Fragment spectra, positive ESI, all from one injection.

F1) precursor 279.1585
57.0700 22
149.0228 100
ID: Tentatively Dibutyl phthalate, CCCCOC(=O)c1ccccc1C(=O)OCCCC or a related isomer (C16H22O4, [M+H]+). Confidence 0.55.
Possible structures for C16H22O4 [M+H]+ (probability): Dibutyl phthalate, CCCCOC(=O)c1ccccc1C(=O)OCCCC: 0.55 | Diisobutyl phthalate, CC(C)COC(=O)c1ccccc1C(=O)OCC(C)C: 0.11 | not listed: 0.34
Peaks: m/z 57.0700 C4H9+ | m/z 149.0228 C8H5O3+ (loss of C8H18O)

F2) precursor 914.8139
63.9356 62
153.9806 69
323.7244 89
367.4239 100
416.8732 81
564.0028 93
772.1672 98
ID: Ion formula probably C58H108NO6+. A better scan would help confirm this. Much of the strong signal is not assigned to this ion.

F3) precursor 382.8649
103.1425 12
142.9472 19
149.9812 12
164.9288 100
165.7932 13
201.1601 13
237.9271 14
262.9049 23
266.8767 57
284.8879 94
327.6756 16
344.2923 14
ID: Likely inorganic or metal-containing ion. Confidence 0.80.

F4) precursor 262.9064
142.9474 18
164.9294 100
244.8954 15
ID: Likely inorganic or metal-containing ion. Confidence 0.80.

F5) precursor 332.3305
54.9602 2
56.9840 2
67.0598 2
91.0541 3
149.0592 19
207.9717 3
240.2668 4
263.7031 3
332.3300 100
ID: Ion formula C23H42N+; adduct and structure open.

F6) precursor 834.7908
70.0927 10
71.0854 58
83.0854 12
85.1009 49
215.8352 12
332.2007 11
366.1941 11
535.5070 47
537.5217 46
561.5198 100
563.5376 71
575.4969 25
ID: Ion formula C53H104NO5+; adduct and structure open. Class: Glycerolipids. Confidence 0.99.
Peaks: m/z 71.0854 C5H11+ | m/z 83.0854 C6H11+ | m/z 85.1009 C6H13+ | m/z 535.5070 C35H67O3+ | m/z 537.5217 C35H69O3+ | m/z 563.5376 C37H71O3+

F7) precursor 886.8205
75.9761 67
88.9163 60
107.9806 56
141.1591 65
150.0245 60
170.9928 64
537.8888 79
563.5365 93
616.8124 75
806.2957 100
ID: Ion formula probably C57H108NO5+. Another ion of the same compound would help confirm this. Much of the strong signal is not assigned to this ion.

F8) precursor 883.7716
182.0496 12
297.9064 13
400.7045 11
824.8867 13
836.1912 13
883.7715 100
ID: Ion formula C55H104NaO6+; adduct and structure open. Another ion of the same compound would help confirm this.

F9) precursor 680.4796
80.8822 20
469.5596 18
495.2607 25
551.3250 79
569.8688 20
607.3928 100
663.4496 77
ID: Ion formula probably C42H67NO4P+. A better scan would help confirm this.

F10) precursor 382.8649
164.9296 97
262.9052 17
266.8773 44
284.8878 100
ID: Likely inorganic or metal-containing ion. Confidence 0.80.

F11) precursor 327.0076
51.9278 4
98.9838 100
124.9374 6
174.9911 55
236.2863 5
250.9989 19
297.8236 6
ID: Ion formula probably C9H19Cl3O4P+. Confidence 0.80.
Possible structures for C9H18Cl3O4P [M+H]+ (probability): Tris(2-chloropropyl) phosphate, CC(Cl)COP(=O)(OCC(C)Cl)OCC(C)Cl: 0.39 | Tris(1-chloro-2-propyl)phosphate, CC(CCl)OP(=O)(OC(C)CCl)OC(C)CCl: 0.17 | bis(1-chloropropan-2-yl) 2-chloropropyl phosphate, CC(Cl)COP(=O)(OC(C)CCl)OC(C)CCl: 0.06 | 1-chloropropan-2-yl bis(2-chloropropyl) phosphate, CC(Cl)COP(=O)(OCC(C)Cl)OC(C)CCl: 0.04 | Tris(3-chloropropyl) phosphate, O=P(OCCCCl)(OCCCCl)OCCCCl: 0.04 | not listed: 0.30

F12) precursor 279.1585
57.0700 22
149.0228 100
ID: Tentatively Dibutyl phthalate, CCCCOC(=O)c1ccccc1C(=O)OCCCC or a related isomer (C16H22O4, [M+H]+). Confidence 0.55.
Possible structures for C16H22O4 [M+H]+ (probability): Dibutyl phthalate, CCCCOC(=O)c1ccccc1C(=O)OCCCC: 0.55 | Diisobutyl phthalate, CC(C)COC(=O)c1ccccc1C(=O)OCC(C)C: 0.11 | not listed: 0.34
Peaks: m/z 57.0700 C4H9+ | m/z 149.0228 C8H5O3+ (loss of C8H18O)

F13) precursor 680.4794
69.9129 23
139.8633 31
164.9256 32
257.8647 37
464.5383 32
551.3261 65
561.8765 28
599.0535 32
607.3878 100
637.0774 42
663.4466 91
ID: Likely Tris(2,4-di-tert-butylphenyl)phosphate, CC(C)(C)c1ccc(OP(=O)(Oc2ccc(C(C)(C)C)cc2C(C)(C)C)Oc2ccc(C(C)(C)C)cc2C(C)(C)C)c(C(C)(C)C)c1 (C42H63O4P, [M+NH4]+). Much of the strong signal is not assigned to this ion.

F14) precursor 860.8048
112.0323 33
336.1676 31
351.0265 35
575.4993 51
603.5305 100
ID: Ion formula probably C55H106NO5+.
Peaks: m/z 575.4993 C37H67O4+ | m/z 603.5305 C39H71O4+

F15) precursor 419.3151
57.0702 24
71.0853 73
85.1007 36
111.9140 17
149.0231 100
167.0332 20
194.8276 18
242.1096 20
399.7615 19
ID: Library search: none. Tentative formulas, best first: C26H43O4+ (score 0.75, explains 66%). If right, neutral C26H42O4, [M+H]+. Under C26H43O4+: peaks explained: 167.0332 C8H7O4+, 149.0231 C8H5O3+, 85.1007 C6H13+, 71.0853 C5H11+, 57.0702 C4H9+.

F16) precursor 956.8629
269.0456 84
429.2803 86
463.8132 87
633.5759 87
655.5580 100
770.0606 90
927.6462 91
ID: Ion formula probably C61H114NO6+.

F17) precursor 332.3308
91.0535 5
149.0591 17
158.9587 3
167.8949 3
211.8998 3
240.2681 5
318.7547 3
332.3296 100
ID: Ion formula C23H42N+; adduct and structure open.

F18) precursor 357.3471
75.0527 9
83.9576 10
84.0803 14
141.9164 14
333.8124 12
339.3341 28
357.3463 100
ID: Ion formula probably C21H45N2O2+.

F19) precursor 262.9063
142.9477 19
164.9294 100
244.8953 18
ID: Likely inorganic or metal-containing ion. Confidence 0.80.

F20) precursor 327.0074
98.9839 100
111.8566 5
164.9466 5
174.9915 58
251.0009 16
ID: Ion formula probably C9H19Cl3O4P+. Confidence 0.80.
Possible structures for C9H18Cl3O4P [M+H]+ (probability): Tris(2-chloropropyl) phosphate, CC(Cl)COP(=O)(OCC(C)Cl)OCC(C)Cl: 0.39 | Tris(1-chloro-2-propyl)phosphate, CC(CCl)OP(=O)(OC(C)CCl)OC(C)CCl: 0.17 | bis(1-chloropropan-2-yl) 2-chloropropyl phosphate, CC(Cl)COP(=O)(OC(C)CCl)OC(C)CCl: 0.06 | 1-chloropropan-2-yl bis(2-chloropropyl) phosphate, CC(Cl)COP(=O)(OCC(C)Cl)OC(C)CCl: 0.04 | Tris(3-chloropropyl) phosphate, O=P(OCCCCl)(OCCCCl)OCCCCl: 0.04 | not listed: 0.30

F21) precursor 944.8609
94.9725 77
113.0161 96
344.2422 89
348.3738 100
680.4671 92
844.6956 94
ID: Ion formula probably C60H114NO6+. A better scan would help confirm this. Much of the strong signal is not assigned to this ion.

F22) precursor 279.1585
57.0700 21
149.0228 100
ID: Tentatively Dibutyl phthalate, CCCCOC(=O)c1ccccc1C(=O)OCCCC or a related isomer (C16H22O4, [M+H]+). Confidence 0.55.
Possible structures for C16H22O4 [M+H]+ (probability): Dibutyl phthalate, CCCCOC(=O)c1ccccc1C(=O)OCCCC: 0.55 | Diisobutyl phthalate, CC(C)COC(=O)c1ccccc1C(=O)OCC(C)C: 0.11 | not listed: 0.34
Peaks: m/z 57.0700 C4H9+ | m/z 149.0228 C8H5O3+ (loss of C8H18O)

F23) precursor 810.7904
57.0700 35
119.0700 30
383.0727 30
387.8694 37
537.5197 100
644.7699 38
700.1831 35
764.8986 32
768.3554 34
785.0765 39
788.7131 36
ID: Ion formula probably C51H104NO5+.

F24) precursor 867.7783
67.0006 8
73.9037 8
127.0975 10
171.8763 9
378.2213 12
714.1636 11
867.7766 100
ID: Ion formula C55H104NaO5+; adduct and structure open. Another ion of the same compound would help confirm this.

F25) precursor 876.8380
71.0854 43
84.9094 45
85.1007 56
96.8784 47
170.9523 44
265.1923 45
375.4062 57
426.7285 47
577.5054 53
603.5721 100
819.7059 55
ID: Ion formula probably C56H110NO5+. Much of the strong signal is not assigned to this ion.

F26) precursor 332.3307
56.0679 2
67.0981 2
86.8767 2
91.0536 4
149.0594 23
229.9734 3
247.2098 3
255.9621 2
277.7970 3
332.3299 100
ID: Ion formula C23H42N+; adduct and structure open. A better scan would help confirm this.

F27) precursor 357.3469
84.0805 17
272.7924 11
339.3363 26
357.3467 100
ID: Ion formula probably C21H45N2O2+. Confidence 0.88.
Peaks: m/z 84.0805 C5H10N+ | m/z 339.3363 C21H43N2O+ (loss of H2O) | m/z 357.3467 C21H45N2O2+ (precursor)

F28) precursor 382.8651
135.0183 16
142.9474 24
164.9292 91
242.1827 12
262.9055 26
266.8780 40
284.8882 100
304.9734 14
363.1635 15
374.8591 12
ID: Likely inorganic or metal-containing ion. Confidence 0.80.

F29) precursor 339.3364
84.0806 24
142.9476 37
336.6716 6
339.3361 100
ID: Ion formula probably C21H43N2O+. Another ion of the same compound would help confirm this.

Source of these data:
Source: Homo sapiens
Instrument: Thermo Q Exactive Orbitrap
Extract: butanol-methanol 1:1
Strain: CWR22res
Material: prostate cancer cells
Genotype: THEM6 overexpression
Sample: condition: CWR22res_T6_OE; chromatography: Reversed phase; Acquity CSH C18 (100 x 2.1mm, 1.7um)
Data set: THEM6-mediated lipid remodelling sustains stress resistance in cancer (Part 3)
